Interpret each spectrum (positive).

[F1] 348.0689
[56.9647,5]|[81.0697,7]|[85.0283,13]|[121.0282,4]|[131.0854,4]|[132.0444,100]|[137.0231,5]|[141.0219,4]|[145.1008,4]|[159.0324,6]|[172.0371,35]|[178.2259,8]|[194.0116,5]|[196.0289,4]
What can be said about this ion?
C14H15NNaO8+; most likely C14H15NO8 as [M+Na]+. No structure assigned. This scan alone may not settle the call. Energy setting: 50.
Peak formulas, by exact mass: m/z 81.0697 C6H9+; m/z 85.0283 C4H5O2+; m/z 121.0282 C7H5O2+; m/z 132.0444 C8H6NO+; m/z 137.0231 C7H5O3+; m/z 172.0371 C8H7NNaO2+

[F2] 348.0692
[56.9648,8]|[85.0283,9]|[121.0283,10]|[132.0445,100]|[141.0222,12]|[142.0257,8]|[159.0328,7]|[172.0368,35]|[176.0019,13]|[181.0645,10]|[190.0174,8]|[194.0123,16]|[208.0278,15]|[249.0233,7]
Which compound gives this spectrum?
C14H15NNaO8+; most likely C14H15NO8 as [M+Na]+. No structure assigned. This scan alone may not settle the call. Energy setting: 50.
Peak formulas, by exact mass: m/z 85.0283 C4H5O2+; m/z 121.0283 C7H5O2+; m/z 132.0445 C8H6NO+; m/z 142.0257 C7H5NNaO+; m/z 172.0368 C8H7NNaO2+; m/z 181.0645 C13H9O+

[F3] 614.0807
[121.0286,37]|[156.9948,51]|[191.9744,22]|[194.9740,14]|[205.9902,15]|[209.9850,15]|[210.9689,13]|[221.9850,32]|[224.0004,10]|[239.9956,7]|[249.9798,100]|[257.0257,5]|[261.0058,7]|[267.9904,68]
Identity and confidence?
Reads as inorganic or metal-containing ion. This scan alone may not settle the call. Energy setting: 50.

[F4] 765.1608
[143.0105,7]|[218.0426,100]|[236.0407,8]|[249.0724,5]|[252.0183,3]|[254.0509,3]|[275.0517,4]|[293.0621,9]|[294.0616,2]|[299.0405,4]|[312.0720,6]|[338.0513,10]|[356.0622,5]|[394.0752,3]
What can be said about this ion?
C30H34N2NaO20+; most likely C15H17NO10 as [2M+Na]+. No structure assigned. This ion alone may not settle the call. Energy setting: 40.
Peak formulas, by exact mass: m/z 143.0105 C7H4NaO2+; m/z 218.0426 C9H9NNaO4+; m/z 236.0407 C7H10NO8+; m/z 249.0724 C8H13N2O7+; m/z 275.0517 C9H11N2O8+; m/z 293.0621 C9H13N2O9+; m/z 312.0720 C13H14NO8+; m/z 338.0513 C14H12NO9+; m/z 356.0622 C14H14NO10+

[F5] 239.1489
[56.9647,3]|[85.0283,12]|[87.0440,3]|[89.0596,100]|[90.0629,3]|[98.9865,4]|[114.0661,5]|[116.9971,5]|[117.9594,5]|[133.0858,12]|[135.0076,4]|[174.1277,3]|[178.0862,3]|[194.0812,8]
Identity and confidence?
Tentatively pentaethylene glycol, OCCOCCOCCOCCOCCO or a related isomer (C10H22O6, [M+H]+). Class: Organooxygen compounds. Energy setting: 30.
Peak formulas, by exact mass: m/z 85.0283 C4H5O2+; m/z 89.0596 C4H9O2+; m/z 133.0858 C6H13O3+
Chance of each structure for C10H22O6 [M+H]+: 0.43 pentaethylene glycol, OCCOCCOCCOCCOCCO; 0.57 none of these

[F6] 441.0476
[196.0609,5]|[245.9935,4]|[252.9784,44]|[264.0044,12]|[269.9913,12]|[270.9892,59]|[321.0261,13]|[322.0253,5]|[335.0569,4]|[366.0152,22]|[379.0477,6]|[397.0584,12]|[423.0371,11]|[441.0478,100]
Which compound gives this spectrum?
Neutral losses: H2O to 423.0371, CO2 to 397.0584, C2H5NO2 to 366.0152. Energy setting: 20.

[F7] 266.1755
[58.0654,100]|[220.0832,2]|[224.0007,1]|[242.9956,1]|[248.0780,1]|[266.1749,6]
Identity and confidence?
C15H24NO3+; most likely C15H23NO3 as [M+H]+. No structure assigned. Energy setting: 25.
Peak formulas, by exact mass: m/z 58.0654 C3H8N+; m/z 266.1749 C15H24NO3+ precursor

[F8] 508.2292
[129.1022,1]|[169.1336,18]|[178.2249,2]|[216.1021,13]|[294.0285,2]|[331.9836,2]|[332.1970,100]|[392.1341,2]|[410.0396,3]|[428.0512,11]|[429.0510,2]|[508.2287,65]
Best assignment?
Neutral losses: C6H8O6 to 332.1970. Small ions: 169.1336 C9H17N2O+. Candidate ion formulas, none certain: C24H34N3O9+ (score 0.39, explains 66%). Energy setting: 20.

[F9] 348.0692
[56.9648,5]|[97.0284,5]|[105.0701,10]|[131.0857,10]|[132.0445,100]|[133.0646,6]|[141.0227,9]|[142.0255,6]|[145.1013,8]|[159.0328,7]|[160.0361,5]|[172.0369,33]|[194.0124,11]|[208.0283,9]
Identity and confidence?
C14H15NNaO8+; most likely C14H15NO8 as [M+Na]+. No structure assigned. This scan alone may not settle the call. Energy setting: 50.
Peak formulas, by exact mass: m/z 97.0284 C5H5O2+; m/z 105.0701 C8H9+; m/z 131.0857 C10H11+; m/z 132.0445 C8H6NO+; m/z 133.0646 C9H9O+; m/z 145.1013 C11H13+; m/z 172.0369 C8H7NNaO2+

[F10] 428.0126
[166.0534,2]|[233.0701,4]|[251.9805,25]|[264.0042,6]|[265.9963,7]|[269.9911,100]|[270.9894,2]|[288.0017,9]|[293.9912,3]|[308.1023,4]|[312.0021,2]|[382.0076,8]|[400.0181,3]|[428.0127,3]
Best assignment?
Neutral losses: C6H8O6 to 251.9805. Candidate ion formulas, none certain: C14H11N3O11P+ (score 0.24, explains 86%). Energy setting: 20.

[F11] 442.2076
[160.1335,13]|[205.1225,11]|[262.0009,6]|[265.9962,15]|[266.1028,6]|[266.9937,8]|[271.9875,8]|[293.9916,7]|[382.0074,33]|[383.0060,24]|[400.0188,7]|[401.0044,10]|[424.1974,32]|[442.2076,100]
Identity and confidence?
Ion formula probably C21H32NO9+. This scan alone may not settle the call. Energy setting: 20.

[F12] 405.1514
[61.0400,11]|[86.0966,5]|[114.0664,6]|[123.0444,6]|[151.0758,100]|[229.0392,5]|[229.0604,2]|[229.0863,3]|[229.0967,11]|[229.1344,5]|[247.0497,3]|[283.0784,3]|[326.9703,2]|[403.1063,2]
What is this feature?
Small ions: 151.0758 C9H11O2+, 123.0444 C7H7O2+, 114.0664 C4H8N3O+. Energy setting: 30.

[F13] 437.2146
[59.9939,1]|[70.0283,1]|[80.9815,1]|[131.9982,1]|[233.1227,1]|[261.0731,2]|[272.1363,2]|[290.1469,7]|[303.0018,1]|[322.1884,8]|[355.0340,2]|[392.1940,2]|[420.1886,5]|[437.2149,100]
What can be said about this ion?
C19H29N6O6+; most likely C19H28N6O6 as [M+H]+. No structure assigned. This scan alone may not settle the call. Energy setting: 20.
Peak formulas, by exact mass: m/z 70.0283 C3H4NO+; m/z 80.9815 HO5+; m/z 261.0731 C10H9N6O3+; m/z 272.1363 C10H18N5O4+; m/z 290.1469 C10H20N5O5+; m/z 322.1884 C15H24N5O3+; m/z 392.1940 C18H26N5O5+; m/z 420.1886 C19H26N5O6+; m/z 437.2149 C19H29N6O6+ precursor
Chance of each structure for C19H28N6O6 [M+H]+: 0.23 phenylalanylaspartylarginine, NC(N)=NCCCC(NC(=O)C(CC(=O)O)NC(=O)C(N)Cc1ccccc1)C(=O)O; 0.11 Asp-Phe-Arg, NC(N)=NCCCC(NC(=O)C(Cc1ccccc1)NC(=O)C(N)CC(=O)O)C(=O)O; 0.07 Asp-Arg-Phe, NC(N)=NCCCC(NC(=O)C(N)CC(=O)O)C(=O)NC(Cc1ccccc1)C(=O)O; 0.03 Phe-Arg-Asp, NC(N)=NCCCC(NC(=O)C(N)Cc1ccccc1)C(=O)NC(CC(=O)O)C(=O)O; 0.56 none of these

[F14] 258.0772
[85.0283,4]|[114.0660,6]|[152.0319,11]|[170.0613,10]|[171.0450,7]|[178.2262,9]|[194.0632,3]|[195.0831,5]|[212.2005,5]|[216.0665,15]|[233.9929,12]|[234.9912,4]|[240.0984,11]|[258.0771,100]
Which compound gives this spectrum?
Ion formula probably C9H17NNaO4S+. This scan alone may not settle the call. Energy setting: 25.

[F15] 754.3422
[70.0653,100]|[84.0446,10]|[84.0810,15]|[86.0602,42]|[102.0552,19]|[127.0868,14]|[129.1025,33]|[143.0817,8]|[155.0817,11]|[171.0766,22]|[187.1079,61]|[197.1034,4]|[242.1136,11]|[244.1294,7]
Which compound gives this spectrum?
Small ions: 171.0766 C7H11N2O3+, 155.0817 C7H11N2O2+, 143.0817 C6H11N2O2+, 129.1025 C6H13N2O+, 127.0868 C6H11N2O+, 102.0552 C4H8NO2+, 86.0602 C4H8NO+, 84.0810 C5H10N+, 84.0446 C4H6NO+, 70.0653 C4H8N+. Energy setting: 40.

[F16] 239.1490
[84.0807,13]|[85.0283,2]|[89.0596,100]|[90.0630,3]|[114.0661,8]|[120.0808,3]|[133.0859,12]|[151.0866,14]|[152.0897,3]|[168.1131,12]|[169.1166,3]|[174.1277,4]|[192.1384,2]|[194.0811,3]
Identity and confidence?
Small ions: 168.1131 C8H14N3O+, 151.0866 C8H11N2O+, 133.0859 C6H13O3+, 114.0661 C4H8N3O+, 89.0596 C4H9O2+, 84.0807 C5H10N+. Energy setting: 30.

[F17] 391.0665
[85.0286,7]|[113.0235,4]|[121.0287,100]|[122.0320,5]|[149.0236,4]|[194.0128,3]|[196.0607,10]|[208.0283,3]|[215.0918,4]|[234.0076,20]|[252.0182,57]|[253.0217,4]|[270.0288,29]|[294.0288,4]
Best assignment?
Small ions: 85.0286 C4H5O2+. Candidate ion formulas, none certain: C16H15ClF3N2O4+ (score 0.22, explains 100%). Energy setting: 40.

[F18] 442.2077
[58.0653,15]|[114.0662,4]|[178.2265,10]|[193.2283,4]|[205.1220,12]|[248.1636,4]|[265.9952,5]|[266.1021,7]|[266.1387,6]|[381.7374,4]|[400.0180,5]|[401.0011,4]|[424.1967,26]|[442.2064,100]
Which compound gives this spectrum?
Ion formula probably C21H32NO9+. Energy setting: 20.
Peak formulas, by exact mass: m/z 58.0653 C3H8N+; m/z 205.1220 C13H17O2+; m/z 266.1021 C13H16NO5+; m/z 266.1387 C14H20NO4+; m/z 424.1967 C21H30NO8+; m/z 442.2064 C21H32NO9+ precursor

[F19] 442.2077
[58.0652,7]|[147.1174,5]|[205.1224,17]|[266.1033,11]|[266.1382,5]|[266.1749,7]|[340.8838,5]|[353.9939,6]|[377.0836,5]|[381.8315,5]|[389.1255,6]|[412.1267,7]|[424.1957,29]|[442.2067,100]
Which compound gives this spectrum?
Ion formula probably C21H32NO9+. This scan alone may not settle the call. Energy setting: 20.

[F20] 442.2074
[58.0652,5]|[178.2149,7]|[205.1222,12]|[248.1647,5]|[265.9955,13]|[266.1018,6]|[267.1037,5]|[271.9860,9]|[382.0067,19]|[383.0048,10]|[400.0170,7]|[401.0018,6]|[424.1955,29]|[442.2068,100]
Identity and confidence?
Ion formula probably C21H32NO9+. This scan alone may not settle the call. Energy setting: 20.

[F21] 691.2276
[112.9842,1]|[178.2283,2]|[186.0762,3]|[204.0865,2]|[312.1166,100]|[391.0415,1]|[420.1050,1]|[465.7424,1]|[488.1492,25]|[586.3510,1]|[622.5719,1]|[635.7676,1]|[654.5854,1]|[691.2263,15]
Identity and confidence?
Neutral losses: C8H13NO5 to 488.1492. Candidate ion formulas, none certain: C37H36N2NaO10+ (score 0.14, explains 62%). Energy setting: 20.

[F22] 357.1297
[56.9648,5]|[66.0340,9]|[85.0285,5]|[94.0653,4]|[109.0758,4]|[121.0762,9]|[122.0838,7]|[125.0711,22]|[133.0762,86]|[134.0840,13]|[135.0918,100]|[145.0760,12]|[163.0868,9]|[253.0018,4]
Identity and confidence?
C15H21N2O8+; most likely C15H20N2O8 as [M+H]+. No structure assigned. Energy setting: 60.
Peak formulas, by exact mass: m/z 66.0340 C4H4N+; m/z 85.0285 C4H5O2+; m/z 94.0653 C6H8N+; m/z 109.0758 C6H9N2+; m/z 121.0762 C7H9N2+; m/z 125.0711 C6H9N2O+; m/z 133.0762 C8H9N2+; m/z 134.0840 C8H10N2+•; m/z 135.0918 C8H11N2+; m/z 145.0760 C9H9N2+; m/z 163.0868 C9H11N2O+

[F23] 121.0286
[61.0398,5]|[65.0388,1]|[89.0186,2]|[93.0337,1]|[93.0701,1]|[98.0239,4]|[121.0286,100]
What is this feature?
Ion formula C7H5O2+; adduct and structure open. Energy setting: 10.

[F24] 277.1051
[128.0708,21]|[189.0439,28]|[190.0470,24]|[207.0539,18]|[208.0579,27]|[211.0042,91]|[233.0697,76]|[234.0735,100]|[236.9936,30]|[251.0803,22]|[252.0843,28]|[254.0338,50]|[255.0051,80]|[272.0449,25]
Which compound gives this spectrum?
Ion formula probably C10H22KO6+. This ion alone may not settle the call. Much of the strong signal is not assigned to this ion. Energy setting: 20.

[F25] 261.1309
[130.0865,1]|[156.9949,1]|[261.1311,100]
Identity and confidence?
Ion formula C10H22NaO6+; adduct and structure open. This ion alone may not settle the call. Energy setting: 20.

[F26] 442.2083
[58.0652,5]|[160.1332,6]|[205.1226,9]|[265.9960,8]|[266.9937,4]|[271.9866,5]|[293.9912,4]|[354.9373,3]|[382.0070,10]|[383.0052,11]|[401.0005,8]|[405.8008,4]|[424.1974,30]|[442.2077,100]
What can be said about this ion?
Ion formula probably C21H32NO9+. This scan alone may not settle the call. Energy setting: 20.

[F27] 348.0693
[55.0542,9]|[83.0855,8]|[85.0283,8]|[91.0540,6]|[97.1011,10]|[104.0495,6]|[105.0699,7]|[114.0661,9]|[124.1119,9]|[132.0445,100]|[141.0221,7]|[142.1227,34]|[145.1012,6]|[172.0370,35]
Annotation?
C14H15NNaO8+; most likely C14H15NO8 as [M+Na]+. No structure assigned. Energy setting: 50.
Peak formulas, by exact mass: m/z 55.0542 C4H7+; m/z 83.0855 C6H11+; m/z 85.0283 C4H5O2+; m/z 91.0540 C7H7+; m/z 104.0495 C7H6N+; m/z 105.0699 C8H9+; m/z 132.0445 C8H6NO+; m/z 145.1012 C11H13+; m/z 172.0370 C8H7NNaO2+

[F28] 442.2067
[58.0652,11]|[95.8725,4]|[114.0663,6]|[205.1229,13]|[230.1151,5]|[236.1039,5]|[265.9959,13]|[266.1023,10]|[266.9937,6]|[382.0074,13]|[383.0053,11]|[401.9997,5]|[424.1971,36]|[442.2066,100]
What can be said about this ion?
Ion formula probably C21H32NO9+. This scan alone may not settle the call. Energy setting: 20.
Peak formulas, by exact mass: m/z 58.0652 C3H8N+; m/z 205.1229 C13H17O2+; m/z 236.1039 C13H16O4+•; m/z 266.1023 C13H16NO5+; m/z 424.1971 C21H30NO8+; m/z 442.2066 C21H32NO9+ precursor

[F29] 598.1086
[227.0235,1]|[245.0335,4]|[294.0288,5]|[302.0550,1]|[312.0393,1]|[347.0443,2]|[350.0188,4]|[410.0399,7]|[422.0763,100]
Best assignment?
Neutral losses: C6H8O6 to 422.0763. Candidate ion formulas, none certain: C21H30NO15P2+ (score 0.16, explains 100%); C26H26NNaO12P+ (score 0.08, explains 100%). Energy setting: 20.

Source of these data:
Organism listed for the study: Homo sapiens
Study: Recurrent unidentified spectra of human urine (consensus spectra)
